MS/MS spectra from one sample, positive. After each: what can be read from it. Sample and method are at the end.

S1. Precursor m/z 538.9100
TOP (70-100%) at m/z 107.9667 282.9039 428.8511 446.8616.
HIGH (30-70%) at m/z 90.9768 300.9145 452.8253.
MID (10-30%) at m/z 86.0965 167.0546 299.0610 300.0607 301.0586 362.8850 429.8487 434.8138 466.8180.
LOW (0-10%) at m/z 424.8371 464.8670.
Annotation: Likely inorganic or metal-containing ion. Confidence 0.80. Retention 557 s.

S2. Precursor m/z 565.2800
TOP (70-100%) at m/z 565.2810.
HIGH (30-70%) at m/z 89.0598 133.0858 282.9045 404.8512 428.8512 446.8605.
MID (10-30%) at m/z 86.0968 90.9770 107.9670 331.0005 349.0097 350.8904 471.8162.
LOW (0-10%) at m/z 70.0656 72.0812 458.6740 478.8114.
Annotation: Low-mass fragments fit 89.0598 C4H9O2+, 86.0968 C5H12N+, 72.0812 C4H10N+, 70.0656 C4H8N+. Often a marker: 89.0598 (polyethylene glycol unit), 86.0968 (leucine or isoleucine immonium), 70.0656 (proline immonium); isomers are possible. Formula: undetermined. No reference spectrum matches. Retention 571 s.

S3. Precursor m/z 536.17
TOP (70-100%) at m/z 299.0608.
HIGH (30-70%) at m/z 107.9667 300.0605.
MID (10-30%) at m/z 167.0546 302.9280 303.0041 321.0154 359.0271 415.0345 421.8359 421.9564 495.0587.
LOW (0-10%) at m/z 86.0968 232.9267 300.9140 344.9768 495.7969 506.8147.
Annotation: Low-mass fragments fit 86.0968 C5H12N+. Formula: undetermined. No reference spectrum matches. Retention 556 s.

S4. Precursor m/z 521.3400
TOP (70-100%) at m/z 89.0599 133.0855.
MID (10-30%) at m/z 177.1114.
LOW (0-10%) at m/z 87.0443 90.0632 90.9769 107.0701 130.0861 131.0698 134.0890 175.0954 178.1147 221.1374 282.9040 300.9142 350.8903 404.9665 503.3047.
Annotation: Low-mass fragments fit 89.0599 C4H9O2+, 87.0443 C4H7O2+. Often a marker: 89.0599 (polyethylene glycol unit); isomers are possible. Formula: undetermined. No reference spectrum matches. Retention 570 s.

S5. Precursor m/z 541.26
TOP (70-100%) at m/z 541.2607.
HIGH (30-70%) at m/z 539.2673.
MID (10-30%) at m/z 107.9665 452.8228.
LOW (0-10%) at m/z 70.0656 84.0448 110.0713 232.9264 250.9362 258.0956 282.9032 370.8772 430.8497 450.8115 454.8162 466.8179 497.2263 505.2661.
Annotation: Low-mass fragments fit 110.0713 C5H8N3+, 84.0448 C4H6NO+, 70.0656 C4H8N+. Often a marker: 110.0713 (histidine immonium); isomers are possible. Formula: undetermined. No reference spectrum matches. Retention 573 s.

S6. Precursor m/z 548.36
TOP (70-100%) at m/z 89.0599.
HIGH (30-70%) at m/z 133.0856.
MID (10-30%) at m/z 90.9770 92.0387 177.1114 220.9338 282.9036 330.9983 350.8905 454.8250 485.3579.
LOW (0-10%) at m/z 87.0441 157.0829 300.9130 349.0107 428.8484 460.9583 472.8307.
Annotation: Low-mass fragments fit 89.0599 C4H9O2+, 87.0441 C4H7O2+. Often a marker: 89.0599 (polyethylene glycol unit); isomers are possible. Formula: undetermined. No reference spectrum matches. Retention 573 s.

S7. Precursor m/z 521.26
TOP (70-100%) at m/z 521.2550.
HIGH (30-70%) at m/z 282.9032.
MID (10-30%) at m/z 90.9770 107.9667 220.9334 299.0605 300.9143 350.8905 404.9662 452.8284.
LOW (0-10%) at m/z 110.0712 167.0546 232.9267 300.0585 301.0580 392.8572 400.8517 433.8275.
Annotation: Low-mass fragments fit 110.0712 C5H8N3+. Formula: undetermined. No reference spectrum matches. Retention 561 s.

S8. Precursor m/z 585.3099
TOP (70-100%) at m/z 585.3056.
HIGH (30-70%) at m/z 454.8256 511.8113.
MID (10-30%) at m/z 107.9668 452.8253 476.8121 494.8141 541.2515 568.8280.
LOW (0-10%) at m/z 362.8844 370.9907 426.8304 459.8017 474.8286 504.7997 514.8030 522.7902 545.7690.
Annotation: Formula: undetermined. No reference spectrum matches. Retention 567 s.

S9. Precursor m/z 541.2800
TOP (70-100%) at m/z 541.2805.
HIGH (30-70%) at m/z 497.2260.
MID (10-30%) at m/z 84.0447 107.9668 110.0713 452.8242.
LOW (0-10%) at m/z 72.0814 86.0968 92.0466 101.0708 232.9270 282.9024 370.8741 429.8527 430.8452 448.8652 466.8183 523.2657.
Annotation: Low-mass fragments fit 110.0713 C5H8N3+, 101.0708 C4H9N2O+, 86.0968 C5H12N+, 84.0447 C4H6NO+, 72.0814 C4H10N+. Often a marker: 110.0713 (histidine immonium), 84.0447 (glutamate or glutamine fragment); isomers are possible. Formula: undetermined. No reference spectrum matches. Retention 562 s.

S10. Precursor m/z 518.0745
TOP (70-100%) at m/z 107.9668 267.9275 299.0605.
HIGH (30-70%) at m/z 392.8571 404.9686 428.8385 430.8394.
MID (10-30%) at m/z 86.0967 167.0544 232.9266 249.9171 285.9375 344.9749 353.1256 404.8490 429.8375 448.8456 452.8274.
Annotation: Likely inorganic or metal-containing ion. Confidence 0.65. Retention 560 s.

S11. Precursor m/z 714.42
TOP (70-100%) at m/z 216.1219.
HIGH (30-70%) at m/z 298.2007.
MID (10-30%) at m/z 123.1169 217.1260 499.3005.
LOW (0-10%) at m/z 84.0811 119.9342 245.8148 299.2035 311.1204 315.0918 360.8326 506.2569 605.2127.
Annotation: Low-mass fragments fit 123.1169 C9H15+, 84.0811 C5H10N+. Formula: undetermined. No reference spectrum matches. Retention 558 s.

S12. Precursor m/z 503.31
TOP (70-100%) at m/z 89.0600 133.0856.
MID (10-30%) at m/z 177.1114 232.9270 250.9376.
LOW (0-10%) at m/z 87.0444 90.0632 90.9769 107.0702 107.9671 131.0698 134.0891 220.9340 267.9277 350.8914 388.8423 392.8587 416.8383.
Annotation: Low-mass fragments fit 89.0600 C4H9O2+, 87.0444 C4H7O2+. Often a marker: 89.0600 (polyethylene glycol unit); isomers are possible. Formula: undetermined. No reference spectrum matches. Retention 571 s.

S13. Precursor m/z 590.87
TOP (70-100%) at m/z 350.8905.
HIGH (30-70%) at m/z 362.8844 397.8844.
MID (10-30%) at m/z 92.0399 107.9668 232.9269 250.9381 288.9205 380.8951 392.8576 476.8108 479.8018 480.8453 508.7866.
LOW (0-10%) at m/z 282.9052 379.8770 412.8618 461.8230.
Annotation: Likely inorganic or metal-containing ion. Confidence 0.65. Retention 558 s.

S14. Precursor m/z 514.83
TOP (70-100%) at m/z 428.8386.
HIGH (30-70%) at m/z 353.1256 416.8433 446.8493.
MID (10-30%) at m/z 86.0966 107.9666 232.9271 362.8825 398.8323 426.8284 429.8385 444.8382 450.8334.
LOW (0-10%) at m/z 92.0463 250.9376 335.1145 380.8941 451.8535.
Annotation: Likely inorganic or metal-containing ion. Confidence 0.80. Retention 559 s.

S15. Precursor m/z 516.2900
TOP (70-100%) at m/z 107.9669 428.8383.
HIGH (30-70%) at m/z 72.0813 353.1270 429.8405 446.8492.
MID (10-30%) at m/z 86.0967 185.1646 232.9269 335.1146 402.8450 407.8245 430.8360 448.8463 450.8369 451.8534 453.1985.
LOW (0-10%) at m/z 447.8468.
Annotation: Low-mass fragments fit 86.0967 C5H12N+, 72.0813 C4H10N+. Often a marker: 86.0967 (leucine or isoleucine immonium); isomers are possible. Formula: undetermined. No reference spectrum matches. Retention 558 s.

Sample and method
Organism: Nostoc punctiforme
MS platform: Q Exactive
Preparation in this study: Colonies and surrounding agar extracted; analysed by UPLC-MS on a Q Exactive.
Genotype: wild type
Strain: ATCC 29133 (PCC 73102)
Extract: colony and surrounding agar
Study: Nostoc punctiforme ATCC 29133
